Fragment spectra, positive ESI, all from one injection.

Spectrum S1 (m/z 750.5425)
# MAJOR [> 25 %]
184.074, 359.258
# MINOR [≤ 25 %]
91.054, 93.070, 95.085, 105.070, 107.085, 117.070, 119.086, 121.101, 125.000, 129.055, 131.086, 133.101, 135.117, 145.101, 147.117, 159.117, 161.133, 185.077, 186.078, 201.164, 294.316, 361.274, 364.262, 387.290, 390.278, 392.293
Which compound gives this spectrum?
Best ion formula, uncertain: C43H77NO7P+. Likely class: Glycerophospholipids. Estimated probability 0.82. Observed at 20.9 min.
Peak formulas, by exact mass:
  m/z 392.293 C20H43NO4P+
  m/z 387.290 C25H39O3+
  m/z 361.274 C23H37O3+
  m/z 359.258 C23H35O3+
  m/z 294.316 C20H40N+
  m/z 184.074 C5H15NO4P+
  m/z 133.101 C10H13+
  m/z 131.086 C10H11+
  m/z 129.055 C6H9O3+
  m/z 119.086 C9H11+
  m/z 105.070 C8H9+
  m/z 95.085 C7H11+
  m/z 93.070 C7H9+
  m/z 91.054 C7H7+

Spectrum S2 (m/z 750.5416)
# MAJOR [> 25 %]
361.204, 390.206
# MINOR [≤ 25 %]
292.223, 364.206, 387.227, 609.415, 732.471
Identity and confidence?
Best ion formula, uncertain: C43H77NO7P+. Likely class: Glycerophospholipids. This scan alone may not settle the call. Estimated probability 0.79. Observed at 20.4 min.
Peak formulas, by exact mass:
  m/z 390.206 C25H28NO3+
  m/z 364.206 C27H26N+
  m/z 361.204 C24H27NO2+•

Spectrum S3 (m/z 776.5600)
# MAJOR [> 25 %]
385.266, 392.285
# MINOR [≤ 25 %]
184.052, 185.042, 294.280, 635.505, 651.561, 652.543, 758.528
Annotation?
Best ion formula, uncertain: C45H79NO7P+. This scan alone may not settle the call. Estimated probability 0.61. Observed at 21.5 min.

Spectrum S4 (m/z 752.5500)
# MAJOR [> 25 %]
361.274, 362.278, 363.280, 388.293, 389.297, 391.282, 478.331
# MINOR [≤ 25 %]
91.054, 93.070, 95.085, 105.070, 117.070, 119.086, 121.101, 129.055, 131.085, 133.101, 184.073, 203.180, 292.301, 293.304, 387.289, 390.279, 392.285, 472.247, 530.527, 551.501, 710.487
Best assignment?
Best ion formula, uncertain: C43H77NO7P+. The selected precursor is its M+2 isotope peak. Estimated probability 0.64. Observed at 20.4 min.

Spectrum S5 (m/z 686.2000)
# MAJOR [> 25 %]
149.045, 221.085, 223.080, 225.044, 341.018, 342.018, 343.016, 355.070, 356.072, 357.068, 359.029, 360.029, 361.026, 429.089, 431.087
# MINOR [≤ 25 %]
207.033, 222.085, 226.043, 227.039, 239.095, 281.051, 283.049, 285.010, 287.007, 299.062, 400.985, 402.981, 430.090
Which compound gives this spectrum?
By mass alone: 149.045 C5H9O5+. Formula: undetermined. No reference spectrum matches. Observed at 21.7 min.

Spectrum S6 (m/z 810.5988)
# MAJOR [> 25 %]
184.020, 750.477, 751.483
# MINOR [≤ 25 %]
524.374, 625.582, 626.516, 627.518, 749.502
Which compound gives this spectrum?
Best ion formula, uncertain: C46H85NO8P+. Some main peaks are unassigned, so the spectrum may be mixed. Observed at 21.0 min.

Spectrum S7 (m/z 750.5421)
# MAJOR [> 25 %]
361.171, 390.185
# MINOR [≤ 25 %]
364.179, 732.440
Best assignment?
Best ion formula, uncertain: C43H77NO7P+. This scan alone may not settle the call. Observed at 20.6 min.

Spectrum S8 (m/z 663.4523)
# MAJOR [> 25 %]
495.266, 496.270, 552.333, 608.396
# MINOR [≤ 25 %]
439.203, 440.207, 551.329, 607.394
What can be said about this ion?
[M+H]+ of C42H63O4P, probably Tris(2,4-di-tert-butylphenyl)phosphate, CC(C)(C)c1ccc(OP(=O)(Oc2ccc(C(C)(C)C)cc2C(C)(C)C)Oc2ccc(C(C)(C)C)cc2C(C)(C)C)c(C(C)(C)C)c1. Observed at 21.2 min.

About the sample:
Sample origin: Homo sapiens
Mass spectrometer: LTQ Velos ETD
Clinical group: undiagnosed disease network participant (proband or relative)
Method: LC-MS/MS lipidomics, positive mode
Material: blood plasma
Title: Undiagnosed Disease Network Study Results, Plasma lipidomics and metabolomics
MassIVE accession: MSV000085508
